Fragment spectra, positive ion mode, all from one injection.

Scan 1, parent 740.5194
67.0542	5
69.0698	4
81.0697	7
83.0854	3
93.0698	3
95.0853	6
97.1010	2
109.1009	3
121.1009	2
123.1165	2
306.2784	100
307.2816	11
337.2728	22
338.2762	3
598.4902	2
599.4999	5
Ion C41H75NO8P+, likely [M+H]+ of C41H74NO8P; structure open. Estimated probability 0.97. Retention time: 9.7 min.
Structure candidates for C41H74NO8P [M+H]+, most likely first: 0.30 LNAPE 18:2/N-18:2, CCCCCC=CCC=CCCCCCCCC(=O)NCCOP(=O)(O)OCC(O)COC(=O)CCCCCCCC=CCC=CCCCCC; 0.70 something else
Peaks: m/z 67.0542 C5H7+; m/z 69.0698 C5H9+; m/z 81.0697 C6H9+; m/z 95.0853 C7H11+; m/z 306.2784 C20H36NO+; m/z 337.2728 C21H37O3+; m/z 599.4999 C39H67O4+ loss of C2H8NO4P

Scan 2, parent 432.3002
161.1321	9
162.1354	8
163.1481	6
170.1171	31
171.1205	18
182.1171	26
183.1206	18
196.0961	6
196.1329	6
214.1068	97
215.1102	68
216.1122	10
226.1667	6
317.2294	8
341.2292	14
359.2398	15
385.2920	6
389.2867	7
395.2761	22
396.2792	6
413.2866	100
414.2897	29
Fragments with one fitting formula: 170.1171 C9H16NO2+, 163.1481 C12H19+, 161.1321 C12H17+. No confident formula. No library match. Retention time: 9.7 min.

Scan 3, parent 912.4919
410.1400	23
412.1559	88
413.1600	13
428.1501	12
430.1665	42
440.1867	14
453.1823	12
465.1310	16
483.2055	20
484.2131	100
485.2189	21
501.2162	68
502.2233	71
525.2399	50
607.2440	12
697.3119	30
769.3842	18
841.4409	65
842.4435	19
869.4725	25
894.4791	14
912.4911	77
No confident formula. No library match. Retention time: 9.7 min.

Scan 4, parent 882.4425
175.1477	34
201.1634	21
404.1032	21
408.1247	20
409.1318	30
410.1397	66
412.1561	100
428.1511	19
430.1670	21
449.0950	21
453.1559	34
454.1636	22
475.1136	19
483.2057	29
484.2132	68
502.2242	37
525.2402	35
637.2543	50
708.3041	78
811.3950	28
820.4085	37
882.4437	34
No confident formula. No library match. Retention time: 9.8 min.

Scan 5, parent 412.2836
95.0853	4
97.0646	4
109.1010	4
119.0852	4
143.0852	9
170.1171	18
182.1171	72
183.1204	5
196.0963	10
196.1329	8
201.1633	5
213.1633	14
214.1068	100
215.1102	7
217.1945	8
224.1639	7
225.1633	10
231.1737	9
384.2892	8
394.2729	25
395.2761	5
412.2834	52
Composition C26H38NO3+; not identified further. Class: Prenol lipids. Estimated probability 0.99. Retention time: 9.8 min.
Peaks: m/z 97.0646 C6H9O+; m/z 109.1010 C8H13+; m/z 119.0852 C9H11+; m/z 143.0852 C11H11+; m/z 170.1171 C9H16NO2+; m/z 182.1171 C10H16NO2+; m/z 196.0963 C10H14NO3+; m/z 196.1329 C11H18NO2+; m/z 201.1633 C15H21+; m/z 213.1633 C16H21+ loss of C10H17NO3; m/z 217.1945 C16H25+ loss of C10H13NO3; m/z 224.1639 C13H22NO2+ loss of C13H16O; m/z 225.1633 C17H21+ loss of C9H17NO3; m/z 231.1737 C16H23O+ loss of C10H15NO2; m/z 384.2892 C25H38NO2+ loss of CO; m/z 394.2729 C26H36NO2+ loss of H2O; m/z 412.2834 C26H38NO3+ (precursor)

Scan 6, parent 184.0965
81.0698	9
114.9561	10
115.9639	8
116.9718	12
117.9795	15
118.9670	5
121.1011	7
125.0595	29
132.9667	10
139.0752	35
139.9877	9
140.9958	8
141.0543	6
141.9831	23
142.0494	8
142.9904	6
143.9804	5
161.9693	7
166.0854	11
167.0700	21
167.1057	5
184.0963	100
Composition C9H14NO3+; not identified further. Retention time: 9.8 min.

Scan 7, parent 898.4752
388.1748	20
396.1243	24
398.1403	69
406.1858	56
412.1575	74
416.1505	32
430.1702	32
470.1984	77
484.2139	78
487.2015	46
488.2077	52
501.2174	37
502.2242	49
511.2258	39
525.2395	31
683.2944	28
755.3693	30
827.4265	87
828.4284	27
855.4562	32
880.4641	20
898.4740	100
Precursor loses H2O to 880.4641. No confident formula. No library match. Retention time: 9.8 min.

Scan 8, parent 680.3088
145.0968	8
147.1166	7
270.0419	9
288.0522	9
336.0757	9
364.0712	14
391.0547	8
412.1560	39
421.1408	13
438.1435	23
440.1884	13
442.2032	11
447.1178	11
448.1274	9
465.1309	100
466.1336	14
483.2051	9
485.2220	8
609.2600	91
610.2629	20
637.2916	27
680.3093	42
Fragments with one fitting formula: 147.1166 C11H15+, 145.0968 C6H13N2O2+. No confident formula. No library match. Retention time: 9.8 min.

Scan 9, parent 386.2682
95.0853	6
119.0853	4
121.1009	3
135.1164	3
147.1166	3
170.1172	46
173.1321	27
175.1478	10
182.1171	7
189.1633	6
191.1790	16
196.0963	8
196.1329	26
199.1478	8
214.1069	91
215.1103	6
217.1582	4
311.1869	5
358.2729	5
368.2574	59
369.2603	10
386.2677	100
Ion C24H36NO3+, likely [M+H]+ of C24H35NO3; structure open. Estimated probability 0.92. Retention time: 9.8 min.
Peaks: m/z 95.0853 C7H11+; m/z 119.0853 C9H11+; m/z 170.1172 C9H16NO2+; m/z 173.1321 C13H17+; m/z 175.1478 C13H19+; m/z 182.1171 C10H16NO2+; m/z 189.1633 C14H21+ loss of C10H15NO3; m/z 191.1790 C14H23+ loss of C10H13NO3; m/z 196.0963 C10H14NO3+ loss of C14H22; m/z 196.1329 C11H18NO2+ loss of C13H18O; m/z 199.1478 C15H19+ loss of C9H17NO3; m/z 217.1582 C15H21O+ loss of C9H15NO2; m/z 358.2729 C23H36NO2+ loss of CO; m/z 368.2574 C24H34NO2+ loss of H2O; m/z 386.2677 C24H36NO3+ (precursor)

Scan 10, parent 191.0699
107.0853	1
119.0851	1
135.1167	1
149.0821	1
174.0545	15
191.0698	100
Composition C11H11O3+; not identified further. A better scan would help confirm this. Retention time: 9.9 min.

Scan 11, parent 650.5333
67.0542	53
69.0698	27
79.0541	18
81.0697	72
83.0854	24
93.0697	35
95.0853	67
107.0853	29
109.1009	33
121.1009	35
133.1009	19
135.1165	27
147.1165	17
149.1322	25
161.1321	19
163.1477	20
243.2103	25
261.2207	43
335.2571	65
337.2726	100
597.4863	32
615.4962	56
Tentative composition C39H72NO6+. Retention time: 9.9 min.
Peaks: m/z 67.0542 C5H7+; m/z 69.0698 C5H9+; m/z 79.0541 C6H7+; m/z 81.0697 C6H9+; m/z 83.0854 C6H11+; m/z 93.0697 C7H9+; m/z 95.0853 C7H11+; m/z 107.0853 C8H11+; m/z 109.1009 C8H13+; m/z 121.1009 C9H13+; m/z 133.1009 C10H13+; m/z 135.1165 C10H15+; m/z 147.1165 C11H15+; m/z 149.1322 C11H17+; m/z 161.1321 C12H17+; m/z 163.1477 C12H19+; m/z 243.2103 C18H27+; m/z 261.2207 C18H29O+; m/z 335.2571 C21H35O3+; m/z 337.2726 C21H37O3+; m/z 597.4863 C39H65O4+ loss of 2 H2O + NH3; m/z 615.4962 C39H67O5+ loss of H2O + NH3

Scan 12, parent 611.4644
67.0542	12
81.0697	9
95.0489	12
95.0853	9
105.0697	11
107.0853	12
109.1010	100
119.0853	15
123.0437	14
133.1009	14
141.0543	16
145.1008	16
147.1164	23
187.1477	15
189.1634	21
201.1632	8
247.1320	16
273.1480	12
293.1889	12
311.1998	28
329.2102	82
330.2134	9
Tentative composition C39H63O5+. This ion alone may not settle the call. Estimated probability 0.72. Retention time: 10.0 min.
Peaks: m/z 67.0542 C5H7+; m/z 81.0697 C6H9+; m/z 95.0489 C6H7O+; m/z 95.0853 C7H11+; m/z 105.0697 C8H9+; m/z 107.0853 C8H11+; m/z 109.1010 C8H13+; m/z 119.0853 C9H11+; m/z 123.0437 C7H7O2+; m/z 133.1009 C10H13+; m/z 141.0543 C7H9O3+; m/z 145.1008 C11H13+; m/z 147.1164 C11H15+; m/z 187.1477 C14H19+; m/z 189.1634 C14H21+; m/z 201.1632 C15H21+; m/z 247.1320 C15H19O3+; m/z 273.1480 C17H21O3+; m/z 293.1889 C21H25O+; m/z 311.1998 C21H27O2+; m/z 329.2102 C21H29O3+

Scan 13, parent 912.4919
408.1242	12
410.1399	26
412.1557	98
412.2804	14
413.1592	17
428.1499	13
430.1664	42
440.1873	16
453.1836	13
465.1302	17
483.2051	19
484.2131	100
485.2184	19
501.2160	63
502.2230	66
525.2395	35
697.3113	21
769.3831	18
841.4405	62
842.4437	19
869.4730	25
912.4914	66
Tentative composition C46H74NO17+. This ion alone may not settle the call. Estimated probability 0.65. Retention time: 10.1 min.
Peaks: m/z 408.1242 C16H24O12+•; m/z 410.1399 C16H26O12+•; m/z 412.2804 C23H40O6+•; m/z 428.1499 C26H22NO5+; m/z 453.1836 C33H25O2+; m/z 483.2051 C20H35O13+; m/z 501.2160 C20H37O14+; m/z 525.2395 C19H41O16+; m/z 697.3113 C30H51NO17+•; m/z 769.3831 C38H59NO15+•; m/z 841.4405 C42H67NO16+•; m/z 869.4730 C44H71NO16+•; m/z 912.4914 C46H74NO17+ (precursor)

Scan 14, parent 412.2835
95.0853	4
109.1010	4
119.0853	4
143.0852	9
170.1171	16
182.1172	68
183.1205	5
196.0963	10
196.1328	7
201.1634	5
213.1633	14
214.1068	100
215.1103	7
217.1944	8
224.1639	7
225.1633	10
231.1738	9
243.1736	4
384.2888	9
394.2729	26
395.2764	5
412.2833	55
Composition C26H38NO3+; not identified further. Class: Prenol lipids. Estimated probability 0.99. Retention time: 10.1 min.
Peaks: m/z 143.0852 C11H11+; m/z 170.1171 C9H16NO2+; m/z 182.1172 C10H16NO2+; m/z 196.0963 C10H14NO3+; m/z 196.1328 C11H18NO2+; m/z 201.1634 C15H21+; m/z 213.1633 C16H21+ loss of C10H17NO3; m/z 217.1944 C16H25+ loss of C10H13NO3; m/z 224.1639 C13H22NO2+ loss of C13H16O; m/z 225.1633 C17H21+ loss of C9H17NO3; m/z 231.1738 C16H23O+ loss of C10H15NO2; m/z 243.1736 C17H23O+ loss of C9H15NO2; m/z 384.2888 C25H38NO2+ loss of CO; m/z 394.2729 C26H36NO2+ loss of H2O; m/z 412.2833 C26H38NO3+ (precursor)

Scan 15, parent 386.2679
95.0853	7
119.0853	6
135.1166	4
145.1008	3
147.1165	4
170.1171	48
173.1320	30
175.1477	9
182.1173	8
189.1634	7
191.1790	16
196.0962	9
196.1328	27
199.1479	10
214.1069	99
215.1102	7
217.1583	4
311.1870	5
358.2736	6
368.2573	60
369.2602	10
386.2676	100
Ion C24H36NO3+, likely [M+H]+ of C24H35NO3; structure open. Estimated probability 0.92. Retention time: 10.2 min.
Peaks: m/z 95.0853 C7H11+; m/z 119.0853 C9H11+; m/z 170.1171 C9H16NO2+; m/z 173.1320 C13H17+; m/z 175.1477 C13H19+; m/z 182.1173 C10H16NO2+; m/z 189.1634 C14H21+ loss of C10H15NO3; m/z 191.1790 C14H23+ loss of C10H13NO3; m/z 196.0962 C10H14NO3+ loss of C14H22; m/z 196.1328 C11H18NO2+ loss of C13H18O; m/z 199.1479 C15H19+ loss of C9H17NO3; m/z 358.2736 C23H36NO2+ loss of CO; m/z 368.2573 C24H34NO2+ loss of H2O; m/z 386.2676 C24H36NO3+ (precursor)

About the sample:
Instrument: Q Exactive
Run type: pooled QC
Method: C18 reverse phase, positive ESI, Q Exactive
Study: Chemical and Genetic Fungal Diversity
Keywords: LCMS, ALTERNARIA
MassIVE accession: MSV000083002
